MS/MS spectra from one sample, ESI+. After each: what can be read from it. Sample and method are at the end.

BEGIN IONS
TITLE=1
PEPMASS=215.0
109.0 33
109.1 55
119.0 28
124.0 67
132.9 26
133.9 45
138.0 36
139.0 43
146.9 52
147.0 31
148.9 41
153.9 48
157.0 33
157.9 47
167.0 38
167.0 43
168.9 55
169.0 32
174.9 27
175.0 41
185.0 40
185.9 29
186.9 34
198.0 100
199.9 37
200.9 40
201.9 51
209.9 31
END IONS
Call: Likely inorganic or metal-containing ion. Eluted at 13.6 min.

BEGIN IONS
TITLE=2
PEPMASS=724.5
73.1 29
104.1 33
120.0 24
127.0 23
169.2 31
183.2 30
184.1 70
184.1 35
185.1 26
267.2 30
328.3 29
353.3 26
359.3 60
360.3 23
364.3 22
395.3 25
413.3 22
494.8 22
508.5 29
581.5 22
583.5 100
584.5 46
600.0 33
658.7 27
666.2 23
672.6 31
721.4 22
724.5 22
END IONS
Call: Ion formula probably C41H75NO7P+. This scan alone may not settle the call. Eluted at 13.4 min.

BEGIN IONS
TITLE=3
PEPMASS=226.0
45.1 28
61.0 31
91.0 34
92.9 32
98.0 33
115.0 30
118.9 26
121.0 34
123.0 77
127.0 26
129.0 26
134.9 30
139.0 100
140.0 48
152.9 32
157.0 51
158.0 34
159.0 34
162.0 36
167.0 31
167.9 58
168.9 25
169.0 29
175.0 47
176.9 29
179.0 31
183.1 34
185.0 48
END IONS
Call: Likely inorganic or metal-containing ion. Eluted at 13.5 min.

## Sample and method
Organism listed for the study: Bryozoan and Tunicates
Acquired on: maXis
Study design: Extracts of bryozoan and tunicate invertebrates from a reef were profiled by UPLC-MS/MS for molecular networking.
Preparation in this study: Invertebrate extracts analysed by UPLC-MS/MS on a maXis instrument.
Method: UPLC-MS/MS, maXis
Material: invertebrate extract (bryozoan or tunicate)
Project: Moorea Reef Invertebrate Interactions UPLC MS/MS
